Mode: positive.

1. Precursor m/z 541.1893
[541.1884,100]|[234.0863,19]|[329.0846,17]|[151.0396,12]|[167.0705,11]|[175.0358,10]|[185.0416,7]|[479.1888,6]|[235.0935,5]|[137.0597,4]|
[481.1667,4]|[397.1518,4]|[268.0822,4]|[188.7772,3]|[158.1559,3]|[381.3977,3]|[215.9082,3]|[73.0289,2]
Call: C23H34NaO13+; most likely C23H34O13 as [M+Na]+. No structure assigned. Likely class: Saccharolipids. Estimated probability 0.89. Retention time: 2.7 min.
Candidates for C23H34O13 [M+Na]+, with the chance of each: COc1cc(CCCO)cc(OC)c1OC1OC(COC(=O)CC(C)(O)CC(=O)O)C(O)C(O)C1O (in silico) (0.21) | something else (0.79)
Annotated peaks: 73.0289: C3H5O2+ | 137.0597: C8H9O2+ | 151.0396: C8H7O3+ | 167.0705: C9H11O3+ | 175.0358: C8H8NaO3+ | 185.0416: C6H10NaO5+ | 234.0863: C11H15NaO4+• | 235.0935: C11H16NaO4+ | 329.0846: C12H18NaO9+ | 479.1888: C22H32NaO10+ loss of CH2O3 | 481.1667: C21H30NaO11+ loss of C2H4O2 | 541.1884: C23H34NaO13+ (precursor)

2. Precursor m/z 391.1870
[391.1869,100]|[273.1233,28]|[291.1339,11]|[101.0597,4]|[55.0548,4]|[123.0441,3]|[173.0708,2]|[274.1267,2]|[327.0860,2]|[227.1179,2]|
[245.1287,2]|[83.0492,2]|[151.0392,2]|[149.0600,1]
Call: By mass alone: 123.0441 C7H7O2+, 101.0597 C5H9O2+, 83.0492 C5H7O+, 55.0548 C4H7+. Candidate ion formulas, none certain: C20H27N2O6+ (88% of fragment height). Retention time: 2.7 min.

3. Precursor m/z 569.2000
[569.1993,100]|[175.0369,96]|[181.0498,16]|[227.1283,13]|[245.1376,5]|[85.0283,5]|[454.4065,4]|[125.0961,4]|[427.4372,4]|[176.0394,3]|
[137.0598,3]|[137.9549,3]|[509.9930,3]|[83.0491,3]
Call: C28H34NaO11+; most likely C28H34O11 as [M+Na]+. No structure assigned. Estimated probability 0.74. Retention time: 2.7 min.
Annotated peaks: 85.0283: C4H5O2+ | 175.0369: C8H8NaO3+ | 181.0498: C9H9O4+ | 227.1283: C12H19O4+ | 245.1376: C12H21O5+ | 569.1993: C28H34NaO11+ (precursor)

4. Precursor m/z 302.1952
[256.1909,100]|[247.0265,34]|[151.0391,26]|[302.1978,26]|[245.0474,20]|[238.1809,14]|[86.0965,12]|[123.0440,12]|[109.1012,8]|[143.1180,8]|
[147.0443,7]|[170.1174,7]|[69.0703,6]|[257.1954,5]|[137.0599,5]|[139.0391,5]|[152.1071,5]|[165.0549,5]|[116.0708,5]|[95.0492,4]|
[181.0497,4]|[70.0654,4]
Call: Losses from the precursor: CH2O2 to 256.1909. By mass alone: 143.1180 C7H15N2O+, 109.1012 C8H13+, 86.0965 C5H12N+, 69.0703 C5H9+. Retention time: 2.7 min.

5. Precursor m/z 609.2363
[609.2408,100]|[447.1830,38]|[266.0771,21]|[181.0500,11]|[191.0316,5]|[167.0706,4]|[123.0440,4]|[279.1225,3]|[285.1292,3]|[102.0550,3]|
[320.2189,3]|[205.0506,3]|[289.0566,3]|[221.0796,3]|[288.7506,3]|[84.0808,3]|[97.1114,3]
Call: Losses from the precursor: C6H10O5 to 447.1830. By mass alone: 123.0440 C7H7O2+, 102.0550 C4H8NO2+, 84.0808 C5H10N+. Retention time: 2.7 min.

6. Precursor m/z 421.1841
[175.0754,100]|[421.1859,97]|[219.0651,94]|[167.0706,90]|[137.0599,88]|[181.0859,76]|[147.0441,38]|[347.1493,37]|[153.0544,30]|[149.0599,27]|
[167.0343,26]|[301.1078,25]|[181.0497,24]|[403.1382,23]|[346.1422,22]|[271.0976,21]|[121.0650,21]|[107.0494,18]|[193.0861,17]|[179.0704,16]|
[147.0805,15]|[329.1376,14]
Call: C22H29O8+; most likely C22H28O8 as [M+H]+. No structure assigned. Estimated probability 0.81. Retention time: 2.7 min.
Annotated peaks: 107.0494: C7H7O+ | 121.0650: C8H9O+ | 137.0599: C8H9O2+ | 147.0441: C9H7O2+ | 147.0805: C10H11O+ | 149.0599: C9H9O2+ | 153.0544: C8H9O3+ | 167.0343: C8H7O4+ | 167.0706: C9H11O3+ | 175.0754: C11H11O2+ | 179.0704: C10H11O3+ | 181.0497: C9H9O4+ | 181.0859: C10H13O3+ | 193.0861: C11H13O3+ | 219.0651: C12H11O4+ | 271.0976: C16H15O4+ | 301.1078: C17H17O5+ | 329.1376: C19H21O5+ loss of C3H8O3 | 346.1422: C19H22O6+• | 347.1493: C19H23O6+ loss of C3H6O2 | 421.1859: C22H29O8+ (precursor)

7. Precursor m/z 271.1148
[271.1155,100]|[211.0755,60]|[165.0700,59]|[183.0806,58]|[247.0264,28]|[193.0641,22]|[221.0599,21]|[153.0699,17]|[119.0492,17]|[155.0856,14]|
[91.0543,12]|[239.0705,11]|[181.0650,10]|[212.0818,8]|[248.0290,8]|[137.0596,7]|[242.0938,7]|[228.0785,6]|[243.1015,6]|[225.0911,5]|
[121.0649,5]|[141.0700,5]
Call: Likely calcium adduct ion: CaC11H23N2OS+. Estimated probability 0.51. Retention time: 2.7 min.

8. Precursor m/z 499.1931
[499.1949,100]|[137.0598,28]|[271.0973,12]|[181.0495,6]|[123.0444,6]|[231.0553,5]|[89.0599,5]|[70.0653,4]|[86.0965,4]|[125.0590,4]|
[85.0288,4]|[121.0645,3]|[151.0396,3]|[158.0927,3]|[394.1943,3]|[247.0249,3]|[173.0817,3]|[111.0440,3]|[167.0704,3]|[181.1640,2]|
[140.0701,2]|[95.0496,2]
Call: By mass alone: 158.0927 C6H12N3O2+, 123.0444 C7H7O2+, 111.0440 C6H7O2+, 95.0496 C6H7O+, 89.0599 C4H9O2+, 86.0965 C5H12N+, 85.0288 C4H5O2+, 70.0653 C4H8N+. Candidate ion formulas, none certain: C23H27N6O7+ (92% of fragment height); C22H31N2O11+ (88% of fragment height). Retention time: 2.7 min.

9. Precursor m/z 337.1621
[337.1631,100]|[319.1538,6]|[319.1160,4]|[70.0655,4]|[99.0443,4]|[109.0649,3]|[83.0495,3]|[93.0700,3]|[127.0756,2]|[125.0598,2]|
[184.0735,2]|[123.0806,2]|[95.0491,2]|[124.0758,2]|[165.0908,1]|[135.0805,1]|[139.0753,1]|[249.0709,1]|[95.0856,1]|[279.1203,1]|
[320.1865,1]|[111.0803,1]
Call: By mass alone: 135.0805 C9H11O+, 127.0756 C7H11O2+, 125.0598 C7H9O2+, 124.0758 C7H10NO+, 123.0806 C8H11O+, 111.0803 C7H11O+, 109.0649 C7H9O+, 99.0443 C5H7O2+, 95.0856 C7H11+, 95.0491 C6H7O+, 93.0700 C7H9+, 83.0495 C5H7O+, 70.0655 C4H8N+. Retention time: 2.7 min.

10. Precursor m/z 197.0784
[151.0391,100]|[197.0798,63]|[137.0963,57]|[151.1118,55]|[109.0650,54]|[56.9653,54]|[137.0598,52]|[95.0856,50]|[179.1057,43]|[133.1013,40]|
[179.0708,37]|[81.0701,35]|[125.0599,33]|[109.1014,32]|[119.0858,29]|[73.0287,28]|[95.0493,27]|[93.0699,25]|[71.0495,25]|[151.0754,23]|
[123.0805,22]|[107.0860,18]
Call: Best ion formula, uncertain: C8H14NaO4+. Estimated probability 0.76. Retention time: 2.7 min.
Candidates for C8H14O4 [M+Na]+, with the chance of each: Suberic acid, O=C(O)CCCCCCC(=O)O (0.13) | something else (0.87)
Annotated peaks: 71.0495: C4H7O+ | 73.0287: C3H5O2+ | 81.0701: C6H9+ | 93.0699: C7H9+ | 95.0493: C6H7O+ | 95.0856: C7H11+ | 109.0650: C7H9O+ loss of CH5NaO3 | 123.0805: C8H11O+ loss of H3NaO3 | 125.0599: C7H9O2+ loss of CH5NaO2 | 137.0598: C8H9O2+ loss of H5NaO2 | 197.0798: C8H14NaO4+ (precursor)

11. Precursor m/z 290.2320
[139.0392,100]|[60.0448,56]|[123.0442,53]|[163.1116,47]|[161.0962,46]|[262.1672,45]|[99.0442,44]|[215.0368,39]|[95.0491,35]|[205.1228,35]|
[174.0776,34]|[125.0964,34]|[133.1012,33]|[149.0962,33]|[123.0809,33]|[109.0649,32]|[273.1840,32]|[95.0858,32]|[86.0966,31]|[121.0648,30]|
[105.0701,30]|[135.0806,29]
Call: By mass alone: 86.0966 C5H12N+, 60.0448 C2H6NO+. Retention time: 2.7 min.

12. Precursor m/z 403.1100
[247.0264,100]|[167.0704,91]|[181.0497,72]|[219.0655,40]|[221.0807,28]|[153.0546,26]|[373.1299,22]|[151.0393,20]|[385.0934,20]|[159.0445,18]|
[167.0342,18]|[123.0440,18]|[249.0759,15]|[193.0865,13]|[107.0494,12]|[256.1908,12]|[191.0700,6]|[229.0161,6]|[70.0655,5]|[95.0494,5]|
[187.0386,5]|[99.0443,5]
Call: By mass alone: 153.0546 C8H9O3+, 123.0440 C7H7O2+, 107.0494 C7H7O+. Retention time: 2.7 min.

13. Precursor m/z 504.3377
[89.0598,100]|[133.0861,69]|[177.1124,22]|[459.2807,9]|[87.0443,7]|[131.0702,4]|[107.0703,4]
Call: Tentatively CCOCCOCCOCCOCCOCCOCCOCCOCCOCCOCCO (C22H46O11, [M+NH4]+). Likely class: Organooxygen compounds. Estimated probability 0.64. Retention time: 2.7 min.
Candidates for C22H46O11 [M+NH4]+, with the chance of each: CCOCCOCCOCCOCCOCCOCCOCCOCCOCCOCCO (0.64) | OCCOCCOCCOCCOCCCCOCCOCCOCCOCCOCCO (0.03) | something else (0.33)
Annotated peaks: 87.0443: C4H7O2+ | 89.0598: C4H9O2+ | 131.0702: C6H11O3+ | 177.1124: C8H17O4+ | 459.2807: C20H43O11+ loss of C2H7N

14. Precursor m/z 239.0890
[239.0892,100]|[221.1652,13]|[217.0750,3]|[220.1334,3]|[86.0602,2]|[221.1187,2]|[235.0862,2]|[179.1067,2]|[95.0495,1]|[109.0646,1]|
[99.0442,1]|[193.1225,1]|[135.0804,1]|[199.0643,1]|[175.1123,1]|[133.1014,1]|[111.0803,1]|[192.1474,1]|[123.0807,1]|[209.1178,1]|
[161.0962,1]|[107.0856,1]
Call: Ion formula C10H16NaO5+; adduct and structure open. Another ion of the same compound would help confirm this. Retention time: 2.8 min.

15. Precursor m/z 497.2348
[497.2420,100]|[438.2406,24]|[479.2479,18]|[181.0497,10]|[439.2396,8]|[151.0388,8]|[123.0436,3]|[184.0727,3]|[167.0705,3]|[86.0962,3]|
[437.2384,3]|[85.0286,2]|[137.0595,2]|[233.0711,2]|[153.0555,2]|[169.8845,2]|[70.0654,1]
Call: By mass alone: 86.0962 C5H12N+, 85.0286 C4H5O2+, 70.0654 C4H8N+. Retention time: 2.8 min.

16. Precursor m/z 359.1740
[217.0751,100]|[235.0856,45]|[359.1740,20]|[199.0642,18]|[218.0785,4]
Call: Likely metal adduct ion. Estimated probability 0.77. Retention time: 2.8 min.

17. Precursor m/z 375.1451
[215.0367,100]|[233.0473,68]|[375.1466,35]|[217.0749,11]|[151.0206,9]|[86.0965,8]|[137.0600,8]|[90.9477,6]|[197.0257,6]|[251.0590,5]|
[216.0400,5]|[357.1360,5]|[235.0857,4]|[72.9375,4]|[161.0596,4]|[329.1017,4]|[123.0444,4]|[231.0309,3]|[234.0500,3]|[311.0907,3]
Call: By mass alone: 137.0600 C8H9O2+, 86.0965 C5H12N+. Retention time: 2.8 min.

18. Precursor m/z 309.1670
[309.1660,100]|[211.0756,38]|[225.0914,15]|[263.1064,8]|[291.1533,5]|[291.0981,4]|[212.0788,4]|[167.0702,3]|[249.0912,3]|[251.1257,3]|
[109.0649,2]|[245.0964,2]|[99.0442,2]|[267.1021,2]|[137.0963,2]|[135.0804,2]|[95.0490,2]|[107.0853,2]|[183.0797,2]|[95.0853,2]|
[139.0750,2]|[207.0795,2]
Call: Best ion formula, uncertain: C15H26NaO5+. The call may need more than this one scan. Retention time: 2.8 min.

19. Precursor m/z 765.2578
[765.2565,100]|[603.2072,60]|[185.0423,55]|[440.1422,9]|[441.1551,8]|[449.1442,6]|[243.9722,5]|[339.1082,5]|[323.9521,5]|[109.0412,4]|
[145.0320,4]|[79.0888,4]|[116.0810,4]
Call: [M+Na]+ of C34H46O18; probably Eleutheroside E, COc1cc(C2OCC3C(c4cc(OC)c(OC5OC(CO)C(O)C(O)C5O)c(OC)c4)OCC23)cc(OC)c1OC1OC(CO)C(O)C(O)C1O or a near isomer. Estimated probability 0.74. Retention time: 2.8 min.
Candidates for C34H46O18 [M+Na]+, with the chance of each: Eleutheroside E, COc1cc(C2OCC3C(c4cc(OC)c(OC5OC(CO)C(O)C(O)C5O)c(OC)c4)OCC23)cc(OC)c1OC1OC(CO)C(O)C(O)C1O (0.74) | something else (0.26)
Annotated peaks: 185.0423: C6H10NaO5+ | 339.1082: C16H19O8+ | 441.1551: C24H25O8+ | 765.2565: C34H46NaO18+ (precursor)

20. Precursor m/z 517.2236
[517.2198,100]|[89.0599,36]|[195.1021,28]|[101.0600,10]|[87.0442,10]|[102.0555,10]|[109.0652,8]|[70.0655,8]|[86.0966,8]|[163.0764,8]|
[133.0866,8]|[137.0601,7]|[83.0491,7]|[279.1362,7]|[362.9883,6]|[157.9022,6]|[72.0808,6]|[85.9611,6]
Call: By mass alone: 137.0601 C8H9O2+, 109.0652 C7H9O+, 102.0555 C4H8NO2+, 101.0600 C5H9O2+, 89.0599 C4H9O2+, 87.0442 C4H7O2+, 86.0966 C5H12N+, 83.0491 C5H7O+, 72.0808 C4H10N+, 70.0655 C4H8N+. Retention time: 2.8 min.

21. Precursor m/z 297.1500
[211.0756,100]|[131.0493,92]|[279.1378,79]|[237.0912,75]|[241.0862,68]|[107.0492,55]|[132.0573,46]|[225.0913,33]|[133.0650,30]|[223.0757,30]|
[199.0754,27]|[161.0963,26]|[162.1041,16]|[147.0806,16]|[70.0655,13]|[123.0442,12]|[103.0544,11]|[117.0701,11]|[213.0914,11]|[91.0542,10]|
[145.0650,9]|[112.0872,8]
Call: By mass alone: 123.0442 C7H7O2+, 117.0701 C9H9+, 112.0872 C5H10N3+, 107.0492 C7H7O+, 103.0544 C8H7+, 91.0542 C7H7+, 70.0655 C4H8N+. Retention time: 2.8 min.

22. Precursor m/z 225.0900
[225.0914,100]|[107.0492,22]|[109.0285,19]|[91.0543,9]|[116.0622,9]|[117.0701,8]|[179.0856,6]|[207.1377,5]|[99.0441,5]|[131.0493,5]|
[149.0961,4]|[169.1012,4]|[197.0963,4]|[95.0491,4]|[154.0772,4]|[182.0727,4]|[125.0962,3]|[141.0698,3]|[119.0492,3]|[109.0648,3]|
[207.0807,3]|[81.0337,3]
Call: C15H13O2+; most likely C15H12O2 as [M+H]+. No structure assigned. Estimated probability 0.88. Retention time: 2.8 min.
Annotated peaks: 81.0337: C5H5O+ | 91.0543: C7H7+ | 95.0491: C6H7O+ | 99.0441: C5H7O2+ | 107.0492: C7H7O+ | 109.0285: C6H5O2+ | 109.0648: C7H9O+ | 116.0622: C9H8+• | 117.0701: C9H9+ | 119.0492: C8H7O+ | 131.0493: C9H7O+ loss of C6H6O | 141.0698: C11H9+ loss of C4H4O2 | 154.0772: C12H10+• | 169.1012: C13H13+ loss of C2O2 | 179.0856: C14H11+ loss of CH2O2 | 182.0727: C13H10O+• | 197.0963: C14H13O+ loss of CO | 207.0807: C15H11O+ loss of H2O | 225.0914: C15H13O2+ (precursor)

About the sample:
Species: Homo sapiens
Acquired on: Q Exactive
Preparation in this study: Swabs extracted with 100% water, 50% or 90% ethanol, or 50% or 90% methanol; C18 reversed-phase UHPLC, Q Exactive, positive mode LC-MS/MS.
Method: C18 RP-UHPLC Q Exactive positive
Extract: 90% methanol
Swab type: S3
Material: feces
Data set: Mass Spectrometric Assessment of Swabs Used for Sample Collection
